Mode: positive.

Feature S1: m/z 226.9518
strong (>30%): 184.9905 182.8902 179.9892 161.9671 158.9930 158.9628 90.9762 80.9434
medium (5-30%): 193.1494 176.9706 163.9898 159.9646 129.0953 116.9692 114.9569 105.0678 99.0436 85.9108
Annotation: Reads as salt cluster ion (C3H3O6Na4+). A better scan would help confirm this. Confidence 0.95. RT 563 s.

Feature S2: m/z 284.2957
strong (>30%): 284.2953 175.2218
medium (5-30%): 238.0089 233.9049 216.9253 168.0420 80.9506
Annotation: Best ion formula, uncertain: C18H38NO+. RT 524 s.

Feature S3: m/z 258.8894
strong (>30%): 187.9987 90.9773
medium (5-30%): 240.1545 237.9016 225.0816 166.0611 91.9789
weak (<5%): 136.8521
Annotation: Best ion formula, uncertain: C7H3Cl4O2+. A better scan would help confirm this. Much of the strong signal is not assigned to this ion. RT 583 s.

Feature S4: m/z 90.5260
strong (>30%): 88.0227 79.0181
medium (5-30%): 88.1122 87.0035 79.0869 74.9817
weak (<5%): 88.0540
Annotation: Unassigned. RT 598 s.

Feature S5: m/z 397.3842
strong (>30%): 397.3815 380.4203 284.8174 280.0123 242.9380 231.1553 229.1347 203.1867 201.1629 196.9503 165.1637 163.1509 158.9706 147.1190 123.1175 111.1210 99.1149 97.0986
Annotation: By mass alone: 165.1637 C12H21+, 123.1175 C9H15+. RT 518 s.

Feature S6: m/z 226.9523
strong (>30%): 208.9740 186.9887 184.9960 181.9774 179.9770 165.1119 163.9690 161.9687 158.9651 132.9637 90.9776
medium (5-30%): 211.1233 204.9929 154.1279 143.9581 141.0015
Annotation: Reads as inorganic or metal-containing ion. A better scan would help confirm this. Confidence 0.78. RT 549 s.

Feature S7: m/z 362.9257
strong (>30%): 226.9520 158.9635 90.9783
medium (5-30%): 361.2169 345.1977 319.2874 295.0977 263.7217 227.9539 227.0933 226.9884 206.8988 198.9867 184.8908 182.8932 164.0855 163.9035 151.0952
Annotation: Reads as inorganic or metal-containing ion. A better scan would help confirm this. Confidence 0.76. RT 587 s.

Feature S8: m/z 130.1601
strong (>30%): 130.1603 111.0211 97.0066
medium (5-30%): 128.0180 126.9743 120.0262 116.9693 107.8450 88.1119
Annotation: Best ion formula, uncertain: C8H20N+. A better scan would help confirm this. Much of the strong signal is not assigned to this ion. RT 553 s.

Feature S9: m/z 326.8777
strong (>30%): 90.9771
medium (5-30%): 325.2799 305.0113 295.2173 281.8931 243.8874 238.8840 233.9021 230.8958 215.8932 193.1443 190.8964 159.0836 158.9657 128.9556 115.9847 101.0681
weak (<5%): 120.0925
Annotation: Reads as inorganic or metal-containing ion. A better scan would help confirm this. Confidence 0.78. RT 576 s.

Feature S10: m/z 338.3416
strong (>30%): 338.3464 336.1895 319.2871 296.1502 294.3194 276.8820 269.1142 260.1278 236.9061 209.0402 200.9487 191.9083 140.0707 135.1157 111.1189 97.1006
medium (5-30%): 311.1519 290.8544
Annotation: By mass alone: 97.1006 C7H13+. RT 522 s.

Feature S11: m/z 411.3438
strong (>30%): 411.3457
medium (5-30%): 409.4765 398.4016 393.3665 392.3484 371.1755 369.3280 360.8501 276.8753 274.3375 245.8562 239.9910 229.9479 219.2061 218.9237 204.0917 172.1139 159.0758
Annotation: The ion is C23H48NaO4+. Another ion of the same compound would help confirm this. RT 518 s.

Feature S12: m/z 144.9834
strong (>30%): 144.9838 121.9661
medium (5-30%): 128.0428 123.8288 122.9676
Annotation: Best ion formula, uncertain: C5H2N2NaS+. Much of the strong signal is not assigned to this ion. RT 541 s.

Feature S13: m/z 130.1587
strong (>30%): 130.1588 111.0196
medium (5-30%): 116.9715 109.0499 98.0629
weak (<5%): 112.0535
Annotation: Best ion formula, uncertain: C8H20N+. A better scan would help confirm this. RT 566 s.

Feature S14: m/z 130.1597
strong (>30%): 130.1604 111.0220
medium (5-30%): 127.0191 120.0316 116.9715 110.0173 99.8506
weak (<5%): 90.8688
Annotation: The ion is C8H20N+. A better scan would help confirm this. RT 559 s.

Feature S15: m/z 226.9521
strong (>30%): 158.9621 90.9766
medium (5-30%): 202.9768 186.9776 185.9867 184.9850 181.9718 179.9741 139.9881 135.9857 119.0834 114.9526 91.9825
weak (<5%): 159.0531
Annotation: Reads as inorganic or metal-containing ion. Confidence 0.80. RT 546 s.

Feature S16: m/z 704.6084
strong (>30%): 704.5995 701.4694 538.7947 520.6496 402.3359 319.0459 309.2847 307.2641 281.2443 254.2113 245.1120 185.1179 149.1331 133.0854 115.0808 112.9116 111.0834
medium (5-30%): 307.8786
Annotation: By mass alone: 149.1331 C11H17+. RT 587 s.

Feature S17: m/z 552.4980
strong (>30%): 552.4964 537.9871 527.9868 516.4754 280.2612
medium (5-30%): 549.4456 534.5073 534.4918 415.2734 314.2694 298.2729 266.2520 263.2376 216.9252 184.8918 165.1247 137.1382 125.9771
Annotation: Best ion formula, uncertain: C34H66NO4+. Much of the strong signal is not assigned to this ion. RT 538 s.

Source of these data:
Source: Homo sapiens
Acquired on: maXis
Sample metadata: treatment: personal products resumed; clinical group: healthy; material: skin swab, Foot; time: week 9; method: C18 positive ESI, maXis Q-TOF
Data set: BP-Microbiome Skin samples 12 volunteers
